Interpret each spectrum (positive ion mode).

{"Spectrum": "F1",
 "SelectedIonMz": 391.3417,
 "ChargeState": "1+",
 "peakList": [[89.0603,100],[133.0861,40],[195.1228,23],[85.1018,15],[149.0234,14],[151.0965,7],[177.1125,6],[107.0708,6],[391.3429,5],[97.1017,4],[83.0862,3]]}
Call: Likely 2-[2-[2-(2-tetradecoxyethoxy)ethoxy]ethoxy]ethanol, CCCCCCCCCCCCCCOCCOCCOCCOCCO or a close isomer (C22H46O5, [M+H]+). Class: Organooxygen compounds. Elutes at 679 s.
Annotated peaks: m/z 85.1018 C6H13+; m/z 107.0708 C4H11O3+; m/z 151.0965 C6H15O4+; m/z 195.1228 C8H19O5+; m/z 391.3429 C22H47O5+ (precursor)
Ranked candidates for C22H46O5 [M+H]+: 2-[2-[2-(2-tetradecoxyethoxy)ethoxy]ethoxy]ethanol, CCCCCCCCCCCCCCOCCOCCOCCOCCO, p=71%; other, p=29%

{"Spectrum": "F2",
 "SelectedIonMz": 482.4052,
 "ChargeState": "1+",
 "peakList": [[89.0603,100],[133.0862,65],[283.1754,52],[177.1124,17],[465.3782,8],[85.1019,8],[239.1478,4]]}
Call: Likely formula C25H52O7 ([M+NH4]+, ion C25H56NO7+). Class: Organooxygen compounds. Elutes at 660 s.
Annotated peaks: m/z 85.1019 C6H13+; m/z 283.1754 C12H27O7+
Ranked candidates for C25H52O7 [M+NH4]+: CCCCCCCCCCCCCOCCOCCOCCOCCOCCOCCO, p=27%; CCCCCCCCCCCC(C)OCCOCCOCCOCCOCCOCCO (in silico), p=8%; other, p=65%

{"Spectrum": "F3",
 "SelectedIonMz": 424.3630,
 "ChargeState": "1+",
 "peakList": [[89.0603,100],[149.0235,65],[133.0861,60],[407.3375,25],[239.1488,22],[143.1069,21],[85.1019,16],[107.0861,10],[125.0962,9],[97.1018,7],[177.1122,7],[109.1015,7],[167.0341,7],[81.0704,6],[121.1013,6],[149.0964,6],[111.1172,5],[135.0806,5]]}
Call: Likely Laureth-5, CCCCCCCCCCCCOCCOCCOCCOCCOCCO or a close isomer (C22H46O6, [M+NH4]+). Class: Organooxygen compounds. Elutes at 655 s.
Annotated peaks: m/z 81.0704 C6H9+; m/z 85.1019 C6H13+; m/z 97.1018 C7H13+; m/z 107.0861 C8H11+; m/z 109.1015 C8H13+; m/z 111.1172 C8H15+; m/z 125.0962 C8H13O+; m/z 135.0806 C9H11O+; m/z 143.1069 C8H15O2+; m/z 149.0964 C10H13O+; m/z 407.3375 C22H47O6+ loss of NH3
Ranked candidates for C22H46O6 [M+NH4]+: Laureth-5, CCCCCCCCCCCCOCCOCCOCCOCCOCCO, p=75%; other, p=25%

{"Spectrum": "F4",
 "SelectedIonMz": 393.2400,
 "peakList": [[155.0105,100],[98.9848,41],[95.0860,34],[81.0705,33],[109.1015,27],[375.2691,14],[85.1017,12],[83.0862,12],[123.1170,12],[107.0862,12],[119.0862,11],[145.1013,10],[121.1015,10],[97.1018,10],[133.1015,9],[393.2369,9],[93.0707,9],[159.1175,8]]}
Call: Tentative composition C19H38O6P+. Elutes at 666 s.
Annotated peaks: m/z 81.0705 C6H9+; m/z 83.0862 C6H11+; m/z 85.1017 C6H13+; m/z 93.0707 C7H9+; m/z 95.0860 C7H11+; m/z 97.1018 C7H13+; m/z 98.9848 H4O4P+; m/z 107.0862 C8H11+; m/z 109.1015 C8H13+; m/z 119.0862 C9H11+; m/z 123.1170 C9H15+; m/z 155.0105 C3H8O5P+; m/z 159.1175 C12H15+; m/z 393.2369 C19H38O6P+ (precursor)
Ranked candidates for C19H37O6P [M+H]+: CPA(16:0/0:0), CCCCCCCCCCCCCCCC(=O)OCC1COP(=O)(O)O1, p=31%; other, p=69%

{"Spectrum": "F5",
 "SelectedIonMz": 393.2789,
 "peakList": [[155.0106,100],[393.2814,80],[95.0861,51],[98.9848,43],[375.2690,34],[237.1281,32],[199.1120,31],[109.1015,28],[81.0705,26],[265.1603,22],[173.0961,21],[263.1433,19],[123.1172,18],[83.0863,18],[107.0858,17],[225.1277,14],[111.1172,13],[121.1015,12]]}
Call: Tentative composition C27H37O2+. This scan alone may not settle the call. Elutes at 661 s.
Annotated peaks: m/z 81.0705 C6H9+; m/z 83.0863 C6H11+; m/z 95.0861 C7H11+; m/z 107.0858 C8H11+; m/z 109.1015 C8H13+; m/z 111.1172 C8H15+; m/z 123.1172 C9H15+; m/z 173.0961 C12H13O+; m/z 199.1120 C14H15O+; m/z 225.1277 C16H17O+; m/z 237.1281 C17H17O+; m/z 263.1433 C19H19O+; m/z 265.1603 C19H21O+; m/z 375.2690 C27H35O+ loss of H2O; m/z 393.2814 C27H37O2+ (precursor)

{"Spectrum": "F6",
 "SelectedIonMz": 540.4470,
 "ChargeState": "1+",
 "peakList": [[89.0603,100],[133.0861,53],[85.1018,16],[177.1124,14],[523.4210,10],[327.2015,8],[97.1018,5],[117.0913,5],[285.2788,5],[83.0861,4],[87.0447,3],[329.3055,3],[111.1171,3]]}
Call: [M+NH4]+ of C28H58O8; a weak lead is CCCCCCCCCCCCCCOCCOCCOCCOCCOCCOCCOCCO or something close to it. Class: Organooxygen compounds. Elutes at 676 s.
Annotated peaks: m/z 83.0861 C6H11+; m/z 85.1018 C6H13+; m/z 97.1018 C7H13+; m/z 117.0913 C6H13O2+; m/z 523.4210 C28H59O8+ loss of NH3
Ranked candidates for C28H58O8 [M+NH4]+: CCCCCCCCCCCCCCOCCOCCOCCOCCOCCOCCOCCO, p=53%; other, p=47%

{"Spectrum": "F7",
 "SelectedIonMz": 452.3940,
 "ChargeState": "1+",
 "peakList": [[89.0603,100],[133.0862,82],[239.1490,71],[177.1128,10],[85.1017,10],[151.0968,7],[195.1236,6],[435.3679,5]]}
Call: Likely CCCCCCCCCCCCCCOCCOCCOCCOCCOCCO or a close isomer (C24H50O6, [M+NH4]+). Class: Organooxygen compounds. Elutes at 675 s.
Annotated peaks: m/z 85.1017 C6H13+; m/z 151.0968 C6H15O4+; m/z 195.1236 C8H19O5+; m/z 239.1490 C10H23O6+
Ranked candidates for C24H50O6 [M+NH4]+: CCCCCCCCCCCCCCOCCOCCOCCOCCOCCO, p=74%; other, p=26%

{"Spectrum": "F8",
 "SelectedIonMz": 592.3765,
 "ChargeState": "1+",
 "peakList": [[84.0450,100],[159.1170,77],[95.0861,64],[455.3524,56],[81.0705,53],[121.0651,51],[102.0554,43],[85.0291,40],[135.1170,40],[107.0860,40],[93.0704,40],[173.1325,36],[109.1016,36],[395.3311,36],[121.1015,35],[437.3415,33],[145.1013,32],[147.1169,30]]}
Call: Formula candidates: C33H55NO6P+, score 0.61. If C33H55NO6P+: fragment formulas: 437.3415 C23H50O5P+, 395.3311 C21H48O4P+, 173.1325 C13H17+, 159.1170 C12H15+, 147.1169 C11H15+, 135.1170 C10H15+, 121.0651 C8H9O+, 109.1016 C8H13+, 107.0860 C8H11+, 102.0554 C4H8NO2+, 95.0861 C7H11+, 93.0704 C7H9+, 85.0291 C4H5O2+, 84.0450 C4H6NO+, 81.0705 C6H9+. Elutes at 678 s.

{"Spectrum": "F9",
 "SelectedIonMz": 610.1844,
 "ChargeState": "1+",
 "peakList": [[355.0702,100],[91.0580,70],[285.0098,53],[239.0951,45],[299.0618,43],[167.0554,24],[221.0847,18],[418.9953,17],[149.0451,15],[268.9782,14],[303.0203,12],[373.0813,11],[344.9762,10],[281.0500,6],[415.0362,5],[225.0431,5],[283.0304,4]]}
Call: Likely siloxane background ion. Elutes at 676 s.

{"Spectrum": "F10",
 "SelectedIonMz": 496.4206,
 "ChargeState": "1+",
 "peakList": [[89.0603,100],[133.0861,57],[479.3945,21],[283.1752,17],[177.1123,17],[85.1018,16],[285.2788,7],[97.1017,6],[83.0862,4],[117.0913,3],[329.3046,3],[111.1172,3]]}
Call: [M+NH4]+ of C26H54O7; a weak lead is 3,6,9,12,15,18-Hexaoxadotriacontan-1-ol, CCCCCCCCCCCCCCOCCOCCOCCOCCOCCOCCO or something close to it. Class: Organooxygen compounds. Elutes at 677 s.
Annotated peaks: m/z 85.1018 C6H13+; m/z 97.1017 C7H13+; m/z 479.3945 C26H55O7+ loss of NH3
Ranked candidates for C26H54O7 [M+NH4]+: 3,6,9,12,15,18-Hexaoxadotriacontan-1-ol, CCCCCCCCCCCCCCOCCOCCOCCOCCOCCOCCO, p=59%; other, p=41%

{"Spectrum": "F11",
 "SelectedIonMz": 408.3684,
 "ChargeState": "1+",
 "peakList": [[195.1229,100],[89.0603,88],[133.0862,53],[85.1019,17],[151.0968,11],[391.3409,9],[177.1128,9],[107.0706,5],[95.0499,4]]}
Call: [M+NH4]+ of C22H46O5; a weak lead is 2-[2-[2-(2-tetradecoxyethoxy)ethoxy]ethoxy]ethanol, CCCCCCCCCCCCCCOCCOCCOCCOCCO or something close to it. Class: Organooxygen compounds. Elutes at 676 s.
Annotated peaks: m/z 85.1019 C6H13+; m/z 107.0706 C4H11O3+; m/z 151.0968 C6H15O4+; m/z 195.1229 C8H19O5+
Ranked candidates for C22H46O5 [M+NH4]+: 2-[2-[2-(2-tetradecoxyethoxy)ethoxy]ethoxy]ethanol, CCCCCCCCCCCCCCOCCOCCOCCOCCO, p=63%; other, p=37%

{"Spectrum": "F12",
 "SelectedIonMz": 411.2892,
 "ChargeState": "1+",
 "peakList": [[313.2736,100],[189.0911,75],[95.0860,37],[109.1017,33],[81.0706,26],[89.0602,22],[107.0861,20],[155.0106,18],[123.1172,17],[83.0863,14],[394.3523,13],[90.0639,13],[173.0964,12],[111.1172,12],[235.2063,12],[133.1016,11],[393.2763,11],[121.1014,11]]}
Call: The ion is C27H39O3+. Elutes at 678 s.
Annotated peaks: m/z 81.0706 C6H9+; m/z 83.0863 C6H11+; m/z 95.0860 C7H11+; m/z 107.0861 C8H11+; m/z 109.1017 C8H13+; m/z 111.1172 C8H15+; m/z 123.1172 C9H15+; m/z 173.0964 C12H13O+; m/z 189.0911 C12H13O2+; m/z 235.2063 C16H27O+
Ranked candidates for C27H40O4 [M+H-H2O]+: CC(=O)OC1CC2C3(C)CCCC(C)(C)C3CCC2(C)C2CC=C(C=O)C(C=O)C12C, p=12%; other, p=88%

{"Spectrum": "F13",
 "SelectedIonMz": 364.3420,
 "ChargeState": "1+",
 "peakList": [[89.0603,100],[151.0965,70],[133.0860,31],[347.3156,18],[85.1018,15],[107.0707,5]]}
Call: [M+NH4]+ of C20H42O4; a weak lead is 2-[2-(2-tetradecoxyethoxy)ethoxy]ethanol, CCCCCCCCCCCCCCOCCOCCOCCO or something close to it. Class: Organooxygen compounds. Elutes at 679 s.
Annotated peaks: m/z 85.1018 C6H13+; m/z 107.0707 C4H11O3+; m/z 151.0965 C6H15O4+
Ranked candidates for C20H42O4 [M+NH4]+: 2-[2-(2-tetradecoxyethoxy)ethoxy]ethanol, CCCCCCCCCCCCCCOCCOCCOCCO, p=61%; other, p=39%

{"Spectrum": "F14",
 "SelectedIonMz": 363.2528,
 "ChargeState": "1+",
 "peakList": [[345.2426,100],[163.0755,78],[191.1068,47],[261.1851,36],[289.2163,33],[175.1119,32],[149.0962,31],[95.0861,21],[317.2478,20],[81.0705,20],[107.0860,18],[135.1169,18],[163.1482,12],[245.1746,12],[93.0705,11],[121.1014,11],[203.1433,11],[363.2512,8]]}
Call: The ion is C22H35O4+. Elutes at 656 s.
Annotated peaks: m/z 81.0705 C6H9+; m/z 93.0705 C7H9+; m/z 95.0861 C7H11+; m/z 107.0860 C8H11+; m/z 135.1169 C10H15+; m/z 149.0962 C10H13O+; m/z 163.0755 C10H11O2+; m/z 163.1482 C12H19+; m/z 175.1119 C12H15O+; m/z 191.1068 C12H15O2+; m/z 203.1433 C14H19O+; m/z 261.1851 C17H25O2+; m/z 317.2478 C21H33O2+ loss of CH2O2; m/z 363.2512 C22H35O4+ (precursor)

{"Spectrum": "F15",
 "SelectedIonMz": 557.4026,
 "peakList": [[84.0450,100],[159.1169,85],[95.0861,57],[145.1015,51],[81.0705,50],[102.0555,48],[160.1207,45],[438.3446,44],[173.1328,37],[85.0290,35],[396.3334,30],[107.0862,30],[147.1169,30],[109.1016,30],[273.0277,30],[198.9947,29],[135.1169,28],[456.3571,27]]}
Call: Likely formula C34H53NO5 ([M+H]+, ion C34H54NO5+). What was isolated is the M+1 isotope of that ion. Elutes at 673 s.

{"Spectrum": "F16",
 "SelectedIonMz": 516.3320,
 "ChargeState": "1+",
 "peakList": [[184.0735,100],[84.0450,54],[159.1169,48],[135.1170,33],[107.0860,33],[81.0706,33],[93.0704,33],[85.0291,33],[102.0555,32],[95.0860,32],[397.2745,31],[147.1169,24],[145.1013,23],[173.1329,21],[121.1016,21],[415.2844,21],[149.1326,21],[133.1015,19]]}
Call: Small ions: 173.1329 C13H17+, 149.1326 C11H17+, 147.1169 C11H15+, 135.1170 C10H15+, 107.0860 C8H11+, 102.0555 C4H8NO2+, 95.0860 C7H11+, 93.0704 C7H9+, 85.0291 C4H5O2+, 84.0450 C4H6NO+, 81.0706 C6H9+. Often a marker: 84.0450 (glutamate or glutamine fragment); isomers are possible. Elutes at 655 s.

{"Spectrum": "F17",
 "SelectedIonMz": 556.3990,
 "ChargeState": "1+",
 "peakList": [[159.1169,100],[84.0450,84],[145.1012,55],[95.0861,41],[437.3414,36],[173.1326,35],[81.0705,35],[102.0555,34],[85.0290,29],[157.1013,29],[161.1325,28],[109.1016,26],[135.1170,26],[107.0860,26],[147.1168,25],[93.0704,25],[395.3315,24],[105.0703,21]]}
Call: Likely formula C34H53NO5 ([M+H]+, ion C34H54NO5+). Elutes at 675 s.
Annotated peaks: m/z 81.0705 C6H9+; m/z 84.0450 C4H6NO+; m/z 85.0290 C4H5O2+; m/z 93.0704 C7H9+; m/z 95.0861 C7H11+; m/z 102.0555 C4H8NO2+; m/z 105.0703 C8H9+; m/z 107.0860 C8H11+; m/z 109.1016 C8H13+; m/z 135.1170 C10H15+; m/z 147.1168 C11H15+; m/z 157.1013 C12H13+; m/z 159.1169 C12H15+; m/z 161.1325 C12H17+; m/z 173.1326 C13H17+; m/z 395.3315 C28H43O+

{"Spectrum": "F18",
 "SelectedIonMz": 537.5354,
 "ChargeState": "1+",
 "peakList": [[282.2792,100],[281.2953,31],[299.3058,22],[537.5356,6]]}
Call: The ion is C34H69N2O2+. Elutes at 672 s.

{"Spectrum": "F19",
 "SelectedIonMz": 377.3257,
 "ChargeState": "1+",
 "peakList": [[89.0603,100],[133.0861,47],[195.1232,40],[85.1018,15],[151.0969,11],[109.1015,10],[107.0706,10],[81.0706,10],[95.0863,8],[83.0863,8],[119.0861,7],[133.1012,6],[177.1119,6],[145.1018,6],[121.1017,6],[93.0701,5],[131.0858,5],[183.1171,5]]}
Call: [M+H]+ of C21H44O5; a weak lead is 2-[2-[2-(2-tridecoxyethoxy)ethoxy]ethoxy]ethanol, CCCCCCCCCCCCCOCCOCCOCCOCCO or something close to it. Class: Organooxygen compounds. Elutes at 664 s.
Annotated peaks: m/z 81.0706 C6H9+; m/z 83.0863 C6H11+; m/z 85.1018 C6H13+; m/z 93.0701 C7H9+; m/z 95.0863 C7H11+; m/z 107.0706 C4H11O3+; m/z 109.1015 C8H13+; m/z 119.0861 C9H11+; m/z 131.0858 C10H11+; m/z 151.0969 C6H15O4+; m/z 195.1232 C8H19O5+
Ranked candidates for C21H44O5 [M+H]+: 2-[2-[2-(2-tridecoxyethoxy)ethoxy]ethoxy]ethanol, CCCCCCCCCCCCCOCCOCCOCCOCCO, p=59%; other, p=41%

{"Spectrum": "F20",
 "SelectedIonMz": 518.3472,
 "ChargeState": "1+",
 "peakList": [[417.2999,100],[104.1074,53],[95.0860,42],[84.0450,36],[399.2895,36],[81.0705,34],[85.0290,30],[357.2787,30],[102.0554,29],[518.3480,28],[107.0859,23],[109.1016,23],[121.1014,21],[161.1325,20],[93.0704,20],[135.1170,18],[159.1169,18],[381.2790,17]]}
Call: The ion is C30H48NO6+. Elutes at 654 s.
Annotated peaks: m/z 81.0705 C6H9+; m/z 84.0450 C4H6NO+; m/z 85.0290 C4H5O2+; m/z 93.0704 C7H9+; m/z 95.0860 C7H11+; m/z 102.0554 C4H8NO2+; m/z 104.1074 C5H14NO+; m/z 107.0859 C8H11+; m/z 109.1016 C8H13+; m/z 135.1170 C10H15+; m/z 159.1169 C12H15+; m/z 161.1325 C12H17+; m/z 518.3480 C30H48NO6+ (precursor)

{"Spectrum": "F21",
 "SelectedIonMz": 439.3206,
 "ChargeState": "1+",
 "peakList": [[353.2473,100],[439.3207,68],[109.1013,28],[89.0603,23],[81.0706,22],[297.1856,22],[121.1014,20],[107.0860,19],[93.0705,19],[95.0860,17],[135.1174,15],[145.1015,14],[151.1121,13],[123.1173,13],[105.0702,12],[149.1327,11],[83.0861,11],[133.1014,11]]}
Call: Tentative composition C29H43O3+. Elutes at 669 s.
Annotated peaks: m/z 81.0706 C6H9+; m/z 83.0861 C6H11+; m/z 93.0705 C7H9+; m/z 95.0860 C7H11+; m/z 105.0702 C8H9+; m/z 107.0860 C8H11+; m/z 109.1013 C8H13+; m/z 123.1173 C9H15+; m/z 135.1174 C10H15+; m/z 149.1327 C11H17+; m/z 151.1121 C10H15O+; m/z 297.1856 C20H25O2+; m/z 439.3207 C29H43O3+ (precursor)

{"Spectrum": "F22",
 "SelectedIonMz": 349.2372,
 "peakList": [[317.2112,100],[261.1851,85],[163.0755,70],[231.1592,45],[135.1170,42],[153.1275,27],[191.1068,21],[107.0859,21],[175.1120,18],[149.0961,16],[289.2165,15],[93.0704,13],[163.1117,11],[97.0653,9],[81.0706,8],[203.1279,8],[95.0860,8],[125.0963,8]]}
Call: Likely formula C21H32O4 ([M+H]+, ion C21H33O4+). Elutes at 668 s.
Annotated peaks: m/z 81.0706 C6H9+; m/z 93.0704 C7H9+; m/z 95.0860 C7H11+; m/z 97.0653 C6H9O+; m/z 107.0859 C8H11+; m/z 125.0963 C8H13O+; m/z 135.1170 C10H15+; m/z 149.0961 C10H13O+; m/z 153.1275 C10H17O+; m/z 163.0755 C10H11O2+; m/z 163.1117 C11H15O+; m/z 175.1120 C12H15O+; m/z 191.1068 C12H15O2+; m/z 203.1279 C10H19O4+; m/z 231.1592 C12H23O4+; m/z 261.1851 C17H25O2+ loss of C4H8O2; m/z 289.2165 C19H29O2+ loss of C2H4O2

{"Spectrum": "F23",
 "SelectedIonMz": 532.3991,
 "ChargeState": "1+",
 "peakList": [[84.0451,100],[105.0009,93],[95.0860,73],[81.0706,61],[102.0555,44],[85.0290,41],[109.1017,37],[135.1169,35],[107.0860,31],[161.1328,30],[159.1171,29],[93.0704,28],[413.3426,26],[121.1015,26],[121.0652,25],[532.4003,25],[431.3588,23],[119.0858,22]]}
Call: The ion is C32H54NO5+. This scan alone may not settle the call. Elutes at 665 s.
Annotated peaks: m/z 81.0706 C6H9+; m/z 84.0451 C4H6NO+; m/z 85.0290 C4H5O2+; m/z 93.0704 C7H9+; m/z 95.0860 C7H11+; m/z 102.0555 C4H8NO2+; m/z 107.0860 C8H11+; m/z 109.1017 C8H13+; m/z 119.0858 C9H11+; m/z 121.0652 C8H9O+; m/z 135.1169 C10H15+; m/z 159.1171 C12H15+; m/z 161.1328 C12H17+; m/z 413.3426 C28H45O2+; m/z 532.4003 C32H54NO5+ (precursor)

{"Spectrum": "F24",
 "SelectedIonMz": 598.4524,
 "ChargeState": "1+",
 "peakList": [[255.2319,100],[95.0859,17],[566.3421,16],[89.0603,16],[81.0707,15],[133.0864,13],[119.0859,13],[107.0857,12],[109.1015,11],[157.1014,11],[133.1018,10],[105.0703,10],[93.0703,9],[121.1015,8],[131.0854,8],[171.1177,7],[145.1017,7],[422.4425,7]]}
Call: [M+NH4]+ of C30H60O10; a weak lead is CCCCCCCCCCCCCC(=O)OCCOCCOCCOCCOCCOCCOCCOCCO or something close to it. Class: Fatty Acyls. Elutes at 661 s.
Annotated peaks: m/z 81.0707 C6H9+; m/z 89.0603 C4H9O2+; m/z 93.0703 C7H9+; m/z 95.0859 C7H11+; m/z 105.0703 C8H9+; m/z 107.0857 C8H11+; m/z 109.1015 C8H13+; m/z 119.0859 C9H11+; m/z 131.0854 C10H11+; m/z 157.1014 C12H13+; m/z 171.1177 C13H15+; m/z 255.2319 C16H31O2+
Ranked candidates for C30H60O10 [M+NH4]+: CCCCCCCCCCCCCC(=O)OCCOCCOCCOCCOCCOCCOCCOCCO, p=41%; other, p=59%

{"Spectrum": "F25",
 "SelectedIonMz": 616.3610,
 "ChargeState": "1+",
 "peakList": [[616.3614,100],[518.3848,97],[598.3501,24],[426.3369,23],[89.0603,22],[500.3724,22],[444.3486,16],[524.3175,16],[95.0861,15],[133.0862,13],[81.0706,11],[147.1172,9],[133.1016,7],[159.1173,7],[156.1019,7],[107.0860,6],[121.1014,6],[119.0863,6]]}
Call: Formula candidates: C33H55KNO7+, score 0.40. Mass differences fit H3PO4 to 518.3848. Small ions: 159.1173 C12H15+, 147.1172 C11H15+, 119.0863 C9H11+, 107.0860 C8H11+, 95.0861 C7H11+, 89.0603 C4H9O2+, 81.0706 C6H9+. Often a marker: 89.0603 (polyethylene glycol unit); isomers are possible. Elutes at 662 s.

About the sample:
Source given for the study: environmental samples
Instrument: Q Exactive
Preparation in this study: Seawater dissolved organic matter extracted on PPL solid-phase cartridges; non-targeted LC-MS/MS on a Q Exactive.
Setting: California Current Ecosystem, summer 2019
Extract: PPL solid-phase extraction
Material: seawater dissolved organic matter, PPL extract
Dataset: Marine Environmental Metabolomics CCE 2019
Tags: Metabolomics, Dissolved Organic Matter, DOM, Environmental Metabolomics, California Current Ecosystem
